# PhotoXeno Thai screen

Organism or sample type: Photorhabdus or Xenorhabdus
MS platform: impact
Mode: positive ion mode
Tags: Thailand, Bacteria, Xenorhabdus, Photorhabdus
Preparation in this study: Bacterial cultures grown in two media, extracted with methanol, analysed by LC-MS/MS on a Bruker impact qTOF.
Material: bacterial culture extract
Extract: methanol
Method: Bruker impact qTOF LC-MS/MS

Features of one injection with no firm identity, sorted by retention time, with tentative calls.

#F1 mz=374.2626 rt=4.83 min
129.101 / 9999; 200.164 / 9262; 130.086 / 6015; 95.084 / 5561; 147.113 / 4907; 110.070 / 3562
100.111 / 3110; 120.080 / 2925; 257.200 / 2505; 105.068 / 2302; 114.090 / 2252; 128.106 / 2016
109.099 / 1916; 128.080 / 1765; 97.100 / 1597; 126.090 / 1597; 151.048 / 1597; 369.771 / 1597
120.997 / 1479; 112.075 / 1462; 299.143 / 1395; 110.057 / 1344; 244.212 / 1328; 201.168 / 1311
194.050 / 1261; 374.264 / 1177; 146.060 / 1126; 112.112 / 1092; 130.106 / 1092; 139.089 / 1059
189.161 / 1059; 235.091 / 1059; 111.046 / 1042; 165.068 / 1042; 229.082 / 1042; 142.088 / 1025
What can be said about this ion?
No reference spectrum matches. Tentative formulas, best first: C18H36N3O5+ (93% of fragment height). Fragments with one fitting formula: 112.112 C7H14N+, 100.111 C6H14N+, 97.100 C7H13+.

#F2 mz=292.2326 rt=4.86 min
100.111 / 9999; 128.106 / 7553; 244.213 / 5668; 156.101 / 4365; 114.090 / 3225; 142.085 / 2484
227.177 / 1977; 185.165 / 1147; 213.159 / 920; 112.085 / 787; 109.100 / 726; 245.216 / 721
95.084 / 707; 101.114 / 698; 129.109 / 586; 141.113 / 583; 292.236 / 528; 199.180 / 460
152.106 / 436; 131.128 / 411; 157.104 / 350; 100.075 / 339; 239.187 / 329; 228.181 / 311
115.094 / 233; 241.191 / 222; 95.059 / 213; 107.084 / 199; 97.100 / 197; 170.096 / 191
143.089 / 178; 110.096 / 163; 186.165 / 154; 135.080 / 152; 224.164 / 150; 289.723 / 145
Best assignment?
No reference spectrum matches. Formula: undetermined. Fragments with one fitting formula: 100.111 C6H14N+.

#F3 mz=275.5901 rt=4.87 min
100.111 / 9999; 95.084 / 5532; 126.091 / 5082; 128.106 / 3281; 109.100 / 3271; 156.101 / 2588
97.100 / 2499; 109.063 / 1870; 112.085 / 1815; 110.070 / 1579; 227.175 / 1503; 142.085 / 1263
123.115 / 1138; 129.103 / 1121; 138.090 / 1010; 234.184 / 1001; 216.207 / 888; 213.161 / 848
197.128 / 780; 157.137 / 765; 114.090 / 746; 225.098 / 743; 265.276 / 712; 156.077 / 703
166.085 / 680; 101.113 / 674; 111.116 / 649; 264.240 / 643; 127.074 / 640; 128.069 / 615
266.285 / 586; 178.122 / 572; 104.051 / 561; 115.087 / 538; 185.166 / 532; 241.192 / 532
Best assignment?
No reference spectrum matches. Formula: undetermined.

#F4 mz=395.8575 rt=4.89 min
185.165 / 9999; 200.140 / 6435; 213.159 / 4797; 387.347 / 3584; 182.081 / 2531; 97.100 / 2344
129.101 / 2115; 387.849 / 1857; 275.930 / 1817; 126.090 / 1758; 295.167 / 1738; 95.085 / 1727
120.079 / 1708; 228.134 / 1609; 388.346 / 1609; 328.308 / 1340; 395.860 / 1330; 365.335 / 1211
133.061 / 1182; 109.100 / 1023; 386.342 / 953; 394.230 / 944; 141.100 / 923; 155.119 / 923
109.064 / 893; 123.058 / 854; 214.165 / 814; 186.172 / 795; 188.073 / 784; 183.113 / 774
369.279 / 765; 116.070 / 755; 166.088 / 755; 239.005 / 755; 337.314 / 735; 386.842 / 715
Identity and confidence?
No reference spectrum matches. Formula: undetermined. Fragments with one fitting formula: 155.119 C8H15N2O+, 116.070 C5H10NO2+, 97.100 C7H13+.

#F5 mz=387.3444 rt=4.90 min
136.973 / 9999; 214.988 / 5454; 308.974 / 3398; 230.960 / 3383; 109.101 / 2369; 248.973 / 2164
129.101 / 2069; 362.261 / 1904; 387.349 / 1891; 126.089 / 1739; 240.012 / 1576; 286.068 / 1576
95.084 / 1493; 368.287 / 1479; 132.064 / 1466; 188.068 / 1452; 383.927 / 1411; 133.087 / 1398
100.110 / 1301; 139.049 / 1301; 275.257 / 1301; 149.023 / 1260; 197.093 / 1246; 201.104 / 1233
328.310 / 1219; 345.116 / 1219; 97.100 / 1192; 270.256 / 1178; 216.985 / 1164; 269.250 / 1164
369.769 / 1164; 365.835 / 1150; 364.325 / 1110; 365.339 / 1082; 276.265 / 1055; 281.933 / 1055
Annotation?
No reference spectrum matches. Formula: undetermined. Fragments with one fitting formula: 132.064 C5H10NO3+, 100.110 C6H14N+, 97.100 C7H13+.

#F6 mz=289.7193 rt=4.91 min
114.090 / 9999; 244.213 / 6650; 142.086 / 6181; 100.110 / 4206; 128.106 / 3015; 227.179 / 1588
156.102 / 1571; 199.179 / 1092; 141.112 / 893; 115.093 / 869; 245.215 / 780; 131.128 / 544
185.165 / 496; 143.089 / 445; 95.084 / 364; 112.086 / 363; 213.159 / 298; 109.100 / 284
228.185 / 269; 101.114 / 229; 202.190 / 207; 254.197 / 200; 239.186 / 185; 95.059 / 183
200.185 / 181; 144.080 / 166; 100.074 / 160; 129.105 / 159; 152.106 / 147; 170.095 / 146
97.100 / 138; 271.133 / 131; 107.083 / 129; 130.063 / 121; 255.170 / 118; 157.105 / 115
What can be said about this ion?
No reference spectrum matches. Formula: undetermined.

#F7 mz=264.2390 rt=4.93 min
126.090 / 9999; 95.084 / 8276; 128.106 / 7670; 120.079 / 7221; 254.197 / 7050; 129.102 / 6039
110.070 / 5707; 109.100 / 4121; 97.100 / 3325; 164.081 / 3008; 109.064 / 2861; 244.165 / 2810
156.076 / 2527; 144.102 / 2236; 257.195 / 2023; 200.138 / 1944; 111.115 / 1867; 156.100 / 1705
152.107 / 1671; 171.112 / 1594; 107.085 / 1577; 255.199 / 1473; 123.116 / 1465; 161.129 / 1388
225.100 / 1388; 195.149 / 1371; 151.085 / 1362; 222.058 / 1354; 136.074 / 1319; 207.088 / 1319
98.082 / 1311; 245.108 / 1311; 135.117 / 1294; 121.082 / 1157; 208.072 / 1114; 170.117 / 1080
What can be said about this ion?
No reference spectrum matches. Formula: undetermined. Fragments with one fitting formula: 111.115 C8H15+, 97.100 C7H13+.

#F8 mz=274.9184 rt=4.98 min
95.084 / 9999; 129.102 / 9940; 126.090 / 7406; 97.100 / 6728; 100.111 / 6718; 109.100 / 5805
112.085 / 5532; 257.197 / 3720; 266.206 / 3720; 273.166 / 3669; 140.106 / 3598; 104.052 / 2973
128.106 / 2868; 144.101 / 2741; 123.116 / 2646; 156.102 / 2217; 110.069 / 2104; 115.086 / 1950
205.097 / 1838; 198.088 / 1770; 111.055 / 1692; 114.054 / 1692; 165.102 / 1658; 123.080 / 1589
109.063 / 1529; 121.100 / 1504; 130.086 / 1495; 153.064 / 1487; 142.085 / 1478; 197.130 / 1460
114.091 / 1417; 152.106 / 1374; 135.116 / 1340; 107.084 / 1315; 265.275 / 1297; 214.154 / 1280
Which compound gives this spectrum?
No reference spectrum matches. Formula: undetermined.
